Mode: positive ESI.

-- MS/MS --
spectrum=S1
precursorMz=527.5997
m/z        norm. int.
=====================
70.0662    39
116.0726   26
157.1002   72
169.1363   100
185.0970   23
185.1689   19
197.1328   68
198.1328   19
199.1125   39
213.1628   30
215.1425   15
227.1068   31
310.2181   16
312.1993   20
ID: Fragments with one fitting formula: 70.0662 C4H8N+. RT 205 s.

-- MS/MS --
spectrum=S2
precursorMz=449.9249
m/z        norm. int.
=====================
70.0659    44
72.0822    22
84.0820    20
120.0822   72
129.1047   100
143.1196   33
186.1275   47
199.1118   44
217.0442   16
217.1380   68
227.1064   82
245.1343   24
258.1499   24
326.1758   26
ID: Fragments with one fitting formula: 143.1196 C7H15N2O+, 84.0820 C5H10N+, 72.0822 C4H10N+, 70.0659 C4H8N+. RT 210 s.

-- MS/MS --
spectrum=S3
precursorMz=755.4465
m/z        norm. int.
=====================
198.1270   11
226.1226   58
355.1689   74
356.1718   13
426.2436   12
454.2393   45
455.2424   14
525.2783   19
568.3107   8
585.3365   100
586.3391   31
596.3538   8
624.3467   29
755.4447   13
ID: Unassigned. RT 211 s.

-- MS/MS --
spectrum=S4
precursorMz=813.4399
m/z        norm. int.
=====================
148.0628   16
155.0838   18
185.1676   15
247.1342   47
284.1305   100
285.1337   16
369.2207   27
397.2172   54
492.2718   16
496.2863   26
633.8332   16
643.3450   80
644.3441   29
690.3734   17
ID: No confident match or formula. RT 214 s.

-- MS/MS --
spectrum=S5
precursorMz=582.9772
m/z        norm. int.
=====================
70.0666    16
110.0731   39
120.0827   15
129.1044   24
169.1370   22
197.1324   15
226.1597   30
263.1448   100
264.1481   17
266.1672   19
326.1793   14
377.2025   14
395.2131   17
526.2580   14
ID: Fragments with one fitting formula: 70.0666 C4H8N+. RT 217 s.

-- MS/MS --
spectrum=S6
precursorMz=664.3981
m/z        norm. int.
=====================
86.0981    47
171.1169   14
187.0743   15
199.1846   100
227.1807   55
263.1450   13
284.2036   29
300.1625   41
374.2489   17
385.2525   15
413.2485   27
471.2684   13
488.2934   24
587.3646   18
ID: Fragments with one fitting formula: 86.0981 C5H12N+. RT 218 s.

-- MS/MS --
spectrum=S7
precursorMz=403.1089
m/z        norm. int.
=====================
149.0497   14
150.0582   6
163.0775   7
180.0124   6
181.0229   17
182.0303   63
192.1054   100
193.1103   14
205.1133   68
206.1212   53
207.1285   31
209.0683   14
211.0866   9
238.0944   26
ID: Tentative formulas, best first: C18H19N4O5S+, score 0.21. RT 219 s.

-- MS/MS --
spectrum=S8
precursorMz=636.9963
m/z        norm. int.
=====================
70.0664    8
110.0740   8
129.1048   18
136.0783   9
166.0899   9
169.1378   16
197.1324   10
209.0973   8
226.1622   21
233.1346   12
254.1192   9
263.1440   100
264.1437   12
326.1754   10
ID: Fragments with one fitting formula: 70.0664 C4H8N+. RT 221 s.

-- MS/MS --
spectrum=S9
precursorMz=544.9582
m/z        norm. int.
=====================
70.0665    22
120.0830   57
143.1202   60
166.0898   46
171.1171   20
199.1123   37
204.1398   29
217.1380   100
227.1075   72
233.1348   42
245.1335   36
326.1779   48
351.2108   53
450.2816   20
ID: Fragments with one fitting formula: 70.0665 C4H8N+. RT 222 s.

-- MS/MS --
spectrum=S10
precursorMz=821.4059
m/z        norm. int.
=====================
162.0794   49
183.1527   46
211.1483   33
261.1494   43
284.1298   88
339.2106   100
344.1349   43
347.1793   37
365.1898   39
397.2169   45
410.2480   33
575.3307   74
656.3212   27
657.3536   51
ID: Not annotated. RT 224 s.

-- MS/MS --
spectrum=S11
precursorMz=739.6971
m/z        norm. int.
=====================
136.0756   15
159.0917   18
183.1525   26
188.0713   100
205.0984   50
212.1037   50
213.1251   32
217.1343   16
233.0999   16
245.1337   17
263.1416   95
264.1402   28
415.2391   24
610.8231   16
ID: Not annotated. RT 238 s.

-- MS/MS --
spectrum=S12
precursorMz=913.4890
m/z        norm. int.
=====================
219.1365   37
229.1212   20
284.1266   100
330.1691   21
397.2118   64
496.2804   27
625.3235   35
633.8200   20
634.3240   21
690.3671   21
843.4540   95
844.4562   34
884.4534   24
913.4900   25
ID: Not annotated. RT 247 s.

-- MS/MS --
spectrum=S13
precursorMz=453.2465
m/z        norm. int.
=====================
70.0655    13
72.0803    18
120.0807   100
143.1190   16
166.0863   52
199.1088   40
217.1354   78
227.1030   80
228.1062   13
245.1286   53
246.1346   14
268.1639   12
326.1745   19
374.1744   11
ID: Fragments with one fitting formula: 72.0803 C4H10N+, 70.0655 C4H8N+. RT 248 s.

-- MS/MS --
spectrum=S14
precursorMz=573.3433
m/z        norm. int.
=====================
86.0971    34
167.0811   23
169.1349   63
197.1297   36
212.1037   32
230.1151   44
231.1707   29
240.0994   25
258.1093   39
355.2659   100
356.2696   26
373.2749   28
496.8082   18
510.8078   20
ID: Fragments with one fitting formula: 86.0971 C5H12N+. RT 262 s.

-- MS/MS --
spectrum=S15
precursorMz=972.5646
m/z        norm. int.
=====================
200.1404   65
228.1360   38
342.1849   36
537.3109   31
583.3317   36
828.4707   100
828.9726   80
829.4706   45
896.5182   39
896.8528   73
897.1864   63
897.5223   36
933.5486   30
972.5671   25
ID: Neutral losses: C2H5NO2 to 897.5223. RT 264 s.

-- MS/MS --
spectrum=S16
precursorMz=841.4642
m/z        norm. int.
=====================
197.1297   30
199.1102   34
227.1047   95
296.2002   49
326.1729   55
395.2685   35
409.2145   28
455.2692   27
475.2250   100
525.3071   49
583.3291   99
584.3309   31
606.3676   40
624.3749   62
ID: Unassigned. RT 267 s.

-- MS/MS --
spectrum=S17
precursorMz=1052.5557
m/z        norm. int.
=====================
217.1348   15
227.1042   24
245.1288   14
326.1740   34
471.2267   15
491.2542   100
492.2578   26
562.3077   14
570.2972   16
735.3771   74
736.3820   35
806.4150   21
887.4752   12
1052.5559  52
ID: [M+H]+ of C55H73N9O12; a weak lead is CC(NC(=O)C(NC(=O)C(N)Cc1ccccc1)C(C)C)C(=O)N1CCCC1C(=O)NC(Cc1ccccc1)C(=O)N1CCCC1C(=O)NC(CCC(=O)O)C(=O)NC(C(=O)NC(Cc1ccccc1)C(=O)O)C(C)C or something close to it. Likely class: Carboxylic acids and derivatives. This scan alone may not settle the call. (p = 0.60). RT 268 s.
Candidates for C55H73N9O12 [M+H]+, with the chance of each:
CC(NC(=O)C(NC(=O)C(N)Cc1ccccc1)C(C)C)C(=O)N1CCCC1C(=O)NC(Cc1ccccc1)C(=O)N1CCCC1C(=O)NC(CCC(=O)O)C(=O)NC(C(=O)NC(Cc1ccccc1)C(=O)O)C(C)C, p=60%
something else, p=40%

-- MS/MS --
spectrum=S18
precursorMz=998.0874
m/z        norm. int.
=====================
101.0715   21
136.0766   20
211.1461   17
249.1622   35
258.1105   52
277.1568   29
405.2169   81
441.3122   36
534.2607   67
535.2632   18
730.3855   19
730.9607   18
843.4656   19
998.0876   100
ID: Fragments with one fitting formula: 101.0715 C4H9N2O+. RT 271 s.

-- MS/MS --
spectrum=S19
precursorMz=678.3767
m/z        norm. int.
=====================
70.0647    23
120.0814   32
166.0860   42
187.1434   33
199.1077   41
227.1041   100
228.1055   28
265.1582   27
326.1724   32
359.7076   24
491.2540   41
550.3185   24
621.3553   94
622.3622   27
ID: Fragments with one fitting formula: 70.0647 C4H8N+. RT 272 s.

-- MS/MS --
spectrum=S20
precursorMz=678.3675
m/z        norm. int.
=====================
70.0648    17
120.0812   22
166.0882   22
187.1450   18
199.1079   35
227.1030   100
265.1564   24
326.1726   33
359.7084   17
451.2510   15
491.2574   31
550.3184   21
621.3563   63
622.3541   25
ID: Fragments with one fitting formula: 70.0648 C4H8N+. RT 273 s.

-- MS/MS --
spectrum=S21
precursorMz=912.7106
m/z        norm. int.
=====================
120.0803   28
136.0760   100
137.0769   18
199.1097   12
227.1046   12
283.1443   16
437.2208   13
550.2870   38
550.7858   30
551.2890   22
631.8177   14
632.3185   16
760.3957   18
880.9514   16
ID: Unassigned. RT 275 s.

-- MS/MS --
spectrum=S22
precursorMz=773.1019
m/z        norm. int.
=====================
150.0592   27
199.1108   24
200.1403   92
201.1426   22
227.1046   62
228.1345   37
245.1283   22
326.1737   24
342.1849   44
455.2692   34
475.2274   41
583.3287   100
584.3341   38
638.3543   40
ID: Unassigned. RT 280 s.

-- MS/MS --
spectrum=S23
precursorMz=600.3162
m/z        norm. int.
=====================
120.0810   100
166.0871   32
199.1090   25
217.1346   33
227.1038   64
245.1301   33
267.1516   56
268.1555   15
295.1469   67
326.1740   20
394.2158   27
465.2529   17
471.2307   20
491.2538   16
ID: No confident match or formula. RT 286 s.

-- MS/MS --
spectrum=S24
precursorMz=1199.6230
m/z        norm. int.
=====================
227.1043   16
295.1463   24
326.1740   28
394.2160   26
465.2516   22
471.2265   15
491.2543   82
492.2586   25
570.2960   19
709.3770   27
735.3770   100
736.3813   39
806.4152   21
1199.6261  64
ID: Tentative composition C64H83N10O13+. (p = 0.66). RT 287 s.
Candidates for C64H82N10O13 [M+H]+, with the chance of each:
CC(NC(=O)C(NC(=O)C(Cc1ccccc1)NC(=O)C(N)Cc1ccccc1)C(C)C)C(=O)N1CCCC1C(=O)NC(Cc1ccccc1)C(=O)N1CCCC1C(=O)NC(CCC(=O)O)C(=O)NC(C(=O)NC(Cc1ccccc1)C(=O)O)C(C)C (in silico), p=11%
something else, p=89%

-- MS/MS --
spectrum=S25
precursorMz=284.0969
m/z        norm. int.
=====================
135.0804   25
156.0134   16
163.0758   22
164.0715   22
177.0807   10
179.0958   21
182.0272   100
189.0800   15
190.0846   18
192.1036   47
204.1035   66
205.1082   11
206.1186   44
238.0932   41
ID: Fragments: 206.1186 C12H16NO2+, 182.0272 C8H8NO2S+. Tentative composition C13H18NO4S+. (p = 0.54). RT 289 s.

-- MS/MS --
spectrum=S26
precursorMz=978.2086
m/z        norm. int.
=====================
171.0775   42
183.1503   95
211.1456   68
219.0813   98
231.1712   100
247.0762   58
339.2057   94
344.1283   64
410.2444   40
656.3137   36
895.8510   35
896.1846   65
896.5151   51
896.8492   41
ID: Unknown. RT 308 s.

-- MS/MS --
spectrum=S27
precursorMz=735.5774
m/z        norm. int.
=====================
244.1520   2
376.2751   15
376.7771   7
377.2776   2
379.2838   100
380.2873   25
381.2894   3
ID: Composition C42H80NaO8+; not identified further. This scan alone may not settle the call. (p = 0.90). RT 487 s.

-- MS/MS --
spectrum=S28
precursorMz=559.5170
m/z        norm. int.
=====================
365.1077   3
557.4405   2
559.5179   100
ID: Composition C34H68N2NaO2+; not identified further. This ion alone may not settle the call. RT 683 s.

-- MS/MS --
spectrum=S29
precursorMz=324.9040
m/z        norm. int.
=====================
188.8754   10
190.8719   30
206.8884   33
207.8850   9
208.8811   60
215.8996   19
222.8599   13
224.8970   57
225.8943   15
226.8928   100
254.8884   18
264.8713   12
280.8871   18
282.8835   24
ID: Reads as inorganic or metal-containing ion. (p = 0.80). RT 742 s.

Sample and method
Species: Mus musculus
Mass spectrometer: impact
Preparation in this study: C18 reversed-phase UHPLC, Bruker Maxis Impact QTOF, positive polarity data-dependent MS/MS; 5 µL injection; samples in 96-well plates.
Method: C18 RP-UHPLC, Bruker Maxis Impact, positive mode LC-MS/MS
